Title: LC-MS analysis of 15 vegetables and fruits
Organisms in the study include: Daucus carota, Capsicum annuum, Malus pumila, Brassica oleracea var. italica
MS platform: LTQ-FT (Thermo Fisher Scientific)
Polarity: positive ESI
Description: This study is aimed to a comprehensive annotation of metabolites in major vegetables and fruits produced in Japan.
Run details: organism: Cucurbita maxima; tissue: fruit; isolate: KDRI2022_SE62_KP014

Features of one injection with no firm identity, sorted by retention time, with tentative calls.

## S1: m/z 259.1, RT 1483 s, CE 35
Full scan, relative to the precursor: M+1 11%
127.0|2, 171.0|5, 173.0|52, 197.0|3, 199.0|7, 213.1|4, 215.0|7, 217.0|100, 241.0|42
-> Ion formula probably C10H15N2O6+. The call may need more than this one scan.

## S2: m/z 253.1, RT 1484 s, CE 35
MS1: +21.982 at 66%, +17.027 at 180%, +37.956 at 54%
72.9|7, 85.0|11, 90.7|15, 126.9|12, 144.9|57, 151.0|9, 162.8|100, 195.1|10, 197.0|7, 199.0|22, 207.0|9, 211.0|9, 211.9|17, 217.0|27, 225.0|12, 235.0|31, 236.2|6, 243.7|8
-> Ion formula probably C10H21O7+. The call may need more than this one scan.

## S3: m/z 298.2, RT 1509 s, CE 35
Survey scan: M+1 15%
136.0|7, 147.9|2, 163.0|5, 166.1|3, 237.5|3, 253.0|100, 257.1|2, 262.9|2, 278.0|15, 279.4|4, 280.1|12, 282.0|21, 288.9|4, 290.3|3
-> Ion formula probably C12H28NO7+. The call may need more than this one scan.

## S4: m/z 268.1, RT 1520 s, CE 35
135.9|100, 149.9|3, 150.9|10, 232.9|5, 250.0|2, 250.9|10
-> Ion formula probably C10H22NO7+. The call may need more than this one scan.

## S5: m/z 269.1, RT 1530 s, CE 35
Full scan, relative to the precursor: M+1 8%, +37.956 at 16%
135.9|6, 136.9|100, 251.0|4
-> Ion formula probably C10H13N4O5+. The call may need more than this one scan.

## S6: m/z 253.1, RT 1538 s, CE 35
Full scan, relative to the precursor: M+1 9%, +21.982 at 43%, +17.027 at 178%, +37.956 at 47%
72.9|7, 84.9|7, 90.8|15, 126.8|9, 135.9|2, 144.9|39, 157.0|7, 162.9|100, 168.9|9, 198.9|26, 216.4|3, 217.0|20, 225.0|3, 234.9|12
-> Ion formula probably C10H21O7+. The call may need more than this one scan.

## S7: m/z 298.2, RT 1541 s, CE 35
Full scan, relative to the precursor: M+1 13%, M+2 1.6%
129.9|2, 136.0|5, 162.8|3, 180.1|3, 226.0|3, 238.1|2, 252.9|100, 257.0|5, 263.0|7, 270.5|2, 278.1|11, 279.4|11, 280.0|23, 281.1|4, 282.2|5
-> Ion formula probably C12H28NO7+. The call may need more than this one scan.

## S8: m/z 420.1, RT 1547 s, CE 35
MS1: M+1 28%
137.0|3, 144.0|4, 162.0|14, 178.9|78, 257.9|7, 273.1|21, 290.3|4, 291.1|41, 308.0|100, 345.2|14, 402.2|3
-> Ion formula probably C15H22N3O9S+. The call may need more than this one scan.

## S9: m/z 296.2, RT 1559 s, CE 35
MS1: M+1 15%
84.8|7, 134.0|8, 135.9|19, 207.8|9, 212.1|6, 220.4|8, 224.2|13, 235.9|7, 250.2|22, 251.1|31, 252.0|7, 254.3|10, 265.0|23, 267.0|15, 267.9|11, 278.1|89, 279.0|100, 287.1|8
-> Ion formula probably C12H26NO7+. The call may need more than this one scan.

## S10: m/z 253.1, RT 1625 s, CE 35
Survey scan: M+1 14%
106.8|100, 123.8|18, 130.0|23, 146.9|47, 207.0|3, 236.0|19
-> Ion formula probably C12H17N2O4+. The call may need more than this one scan.

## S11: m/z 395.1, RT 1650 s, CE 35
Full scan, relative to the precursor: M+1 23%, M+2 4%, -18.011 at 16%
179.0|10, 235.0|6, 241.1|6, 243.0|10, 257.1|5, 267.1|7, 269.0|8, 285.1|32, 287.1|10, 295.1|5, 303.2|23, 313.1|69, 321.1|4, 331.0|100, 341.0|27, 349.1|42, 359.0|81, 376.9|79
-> Ion formula probably C19H23O9+. The call may need more than this one scan.

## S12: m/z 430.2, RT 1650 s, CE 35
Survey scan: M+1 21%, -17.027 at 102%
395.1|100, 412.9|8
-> Ion formula probably C19H28NO10+. The call may need more than this one scan.

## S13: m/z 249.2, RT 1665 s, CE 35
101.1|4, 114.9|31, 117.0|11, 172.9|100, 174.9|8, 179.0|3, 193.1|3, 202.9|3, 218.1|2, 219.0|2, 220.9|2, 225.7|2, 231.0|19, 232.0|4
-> Ion formula probably C13H29O4+. The call may need more than this one scan.

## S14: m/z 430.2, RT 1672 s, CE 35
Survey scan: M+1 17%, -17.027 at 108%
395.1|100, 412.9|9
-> Ion formula probably C19H28NO10+. The call may need more than this one scan.

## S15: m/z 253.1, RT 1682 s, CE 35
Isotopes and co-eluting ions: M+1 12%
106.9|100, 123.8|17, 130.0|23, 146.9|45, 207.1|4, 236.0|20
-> Ion formula probably C12H17N2O4+. The call may need more than this one scan.

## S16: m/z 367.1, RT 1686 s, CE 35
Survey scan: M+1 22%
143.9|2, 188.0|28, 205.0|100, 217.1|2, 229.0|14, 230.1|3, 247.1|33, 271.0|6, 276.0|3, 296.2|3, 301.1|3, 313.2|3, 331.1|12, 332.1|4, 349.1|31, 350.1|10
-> Ion formula probably C17H23N2O7+. The call may need more than this one scan.

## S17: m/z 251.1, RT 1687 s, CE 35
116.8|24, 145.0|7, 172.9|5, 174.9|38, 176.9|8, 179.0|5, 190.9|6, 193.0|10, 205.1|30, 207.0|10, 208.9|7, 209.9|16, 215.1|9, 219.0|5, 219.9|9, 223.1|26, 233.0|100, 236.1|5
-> Ion formula probably C12H15N2O4+. The call may need more than this one scan.

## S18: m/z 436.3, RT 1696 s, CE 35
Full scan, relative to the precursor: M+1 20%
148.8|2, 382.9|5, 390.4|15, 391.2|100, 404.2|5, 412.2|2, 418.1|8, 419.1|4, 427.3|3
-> Ion formula probably C26H46NO4+. The call may need more than this one scan.

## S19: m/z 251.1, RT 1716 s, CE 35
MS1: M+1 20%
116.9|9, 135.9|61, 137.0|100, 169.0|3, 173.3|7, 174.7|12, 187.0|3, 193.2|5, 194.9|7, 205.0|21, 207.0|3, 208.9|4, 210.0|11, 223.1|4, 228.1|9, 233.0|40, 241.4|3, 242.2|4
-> Ion formula probably C12H15N2O4+. The call may need more than this one scan.

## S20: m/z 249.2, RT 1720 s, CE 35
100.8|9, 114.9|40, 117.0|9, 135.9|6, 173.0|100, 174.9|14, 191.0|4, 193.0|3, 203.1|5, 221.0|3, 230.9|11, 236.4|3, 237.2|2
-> Ion formula probably C13H29O4+. The call may need more than this one scan.

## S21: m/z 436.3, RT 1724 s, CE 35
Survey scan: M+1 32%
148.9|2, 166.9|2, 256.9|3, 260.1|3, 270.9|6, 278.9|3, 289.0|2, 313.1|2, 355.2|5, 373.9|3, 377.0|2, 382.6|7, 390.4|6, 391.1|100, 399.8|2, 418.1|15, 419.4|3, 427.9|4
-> Ion formula probably C26H46NO4+. The call may need more than this one scan.

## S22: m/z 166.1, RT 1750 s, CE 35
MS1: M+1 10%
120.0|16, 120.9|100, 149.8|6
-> Ion formula probably C9H12NO2+. The call may need more than this one scan.

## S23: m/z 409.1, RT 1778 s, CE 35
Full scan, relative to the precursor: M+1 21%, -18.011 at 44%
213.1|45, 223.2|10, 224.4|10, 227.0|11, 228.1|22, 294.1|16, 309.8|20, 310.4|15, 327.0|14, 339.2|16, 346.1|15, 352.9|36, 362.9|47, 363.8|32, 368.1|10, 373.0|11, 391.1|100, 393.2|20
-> Ion formula probably C20H25O9+. The call may need more than this one scan.

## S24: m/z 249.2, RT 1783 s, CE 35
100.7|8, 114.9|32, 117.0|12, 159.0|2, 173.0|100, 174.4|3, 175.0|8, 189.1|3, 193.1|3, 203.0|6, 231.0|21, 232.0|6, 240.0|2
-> Ion formula probably C13H29O4+. The call may need more than this one scan.

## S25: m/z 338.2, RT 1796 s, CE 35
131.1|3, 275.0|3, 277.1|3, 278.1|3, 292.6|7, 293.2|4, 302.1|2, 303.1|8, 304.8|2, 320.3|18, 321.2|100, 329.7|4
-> Ion formula probably C14H28NO8+. The call may need more than this one scan.
